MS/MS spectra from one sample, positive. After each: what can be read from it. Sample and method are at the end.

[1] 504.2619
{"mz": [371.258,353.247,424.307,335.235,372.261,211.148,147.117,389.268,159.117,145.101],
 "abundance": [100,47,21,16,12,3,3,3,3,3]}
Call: Best ion formula, uncertain: C24H42NO8S+. tR 252 s.

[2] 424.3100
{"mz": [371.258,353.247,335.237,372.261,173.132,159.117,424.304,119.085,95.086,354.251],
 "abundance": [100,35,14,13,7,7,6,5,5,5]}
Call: By mass alone: 173.132 C13H17+, 159.117 C12H15+, 119.085 C9H11+, 95.086 C7H11+. tR 253 s.

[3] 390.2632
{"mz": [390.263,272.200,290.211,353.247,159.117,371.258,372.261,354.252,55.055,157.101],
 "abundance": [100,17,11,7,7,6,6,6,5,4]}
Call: Best ion formula, uncertain: C23H36NO4+. tR 253 s.
Annotated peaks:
  390.263 = C23H36NO4+ (precursor)
  290.211 = C18H28NO2+ (loss of C5H8O2)
  272.200 = C18H26NO+ (loss of C5H10O3)
  159.117 = C12H15+
  157.101 = C12H13+
  55.055 = C4H7+

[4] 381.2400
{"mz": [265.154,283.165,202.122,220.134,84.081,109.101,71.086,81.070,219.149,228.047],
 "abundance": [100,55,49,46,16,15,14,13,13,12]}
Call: By mass alone: 109.101 C8H13+, 84.081 C5H10N+, 81.070 C6H9+, 71.086 C5H11+. Often a marker: 84.081 (lysine or pipecolate immonium); isomers are possible. tR 254 s.

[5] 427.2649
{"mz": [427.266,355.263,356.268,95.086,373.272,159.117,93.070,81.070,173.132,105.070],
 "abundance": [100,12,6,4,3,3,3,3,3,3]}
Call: By mass alone: 173.132 C13H17+, 159.117 C12H15+, 105.070 C8H9+, 95.086 C7H11+, 93.070 C7H9+, 81.070 C6H9+. tR 256 s.

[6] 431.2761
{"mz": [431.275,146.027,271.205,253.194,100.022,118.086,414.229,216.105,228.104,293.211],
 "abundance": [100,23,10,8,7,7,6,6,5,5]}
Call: Best ion formula, uncertain: C24H40NaO5+. tR 256 s.

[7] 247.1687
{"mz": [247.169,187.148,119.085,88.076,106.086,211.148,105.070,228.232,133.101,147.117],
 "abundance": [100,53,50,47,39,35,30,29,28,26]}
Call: Mass differences fit 2 H2O to 211.148, C2H4O2 to 187.148. By mass alone: 147.117 C11H15+, 133.101 C10H13+, 119.085 C9H11+, 105.070 C8H9+. tR 257 s.

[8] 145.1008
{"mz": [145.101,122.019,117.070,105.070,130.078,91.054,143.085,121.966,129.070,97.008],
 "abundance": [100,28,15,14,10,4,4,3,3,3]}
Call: Ion formula C11H13+; adduct and structure open. tR 257 s.
Annotated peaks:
  145.101 = C11H13+ (precursor)
  130.078 = C10H10+•
  129.070 = C10H9+ (loss of CH4)
  117.070 = C9H9+ (loss of C2H4)
  105.070 = C8H9+ (loss of C3H4)
  91.054 = C7H7+ (loss of C4H6)
Possible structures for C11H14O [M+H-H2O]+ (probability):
  4-methyl-1,2,3,4-tetrahydronaphthalen-1-ol, CC1CCC(O)c2ccccc21, p=0.04
  1-methyl-3,4-dihydro-2H-naphthalen-1-ol, CC1(O)CCCc2ccccc21, p=0.04
  2,2-dimethyl-1,3-dihydroinden-1-ol, CC1(C)Cc2ccccc2C1O, p=0.03
  none of these, p=0.89

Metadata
Species: Mus musculus
MS platform: Q Exactive
Material: stool
Method: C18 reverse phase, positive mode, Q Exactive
Time: surgery
Extract: methanol-water (1:1)
Latitude and longitude as deposited: 42.06 N, 87.67 W
Treatment: BBS (control)
Strain: C57BL/6N
Sleep: ad libitum
Project: ONR Primary - Stool
Keywords: sleep, GNPS, ONR, Stool, Metabolomics
Repository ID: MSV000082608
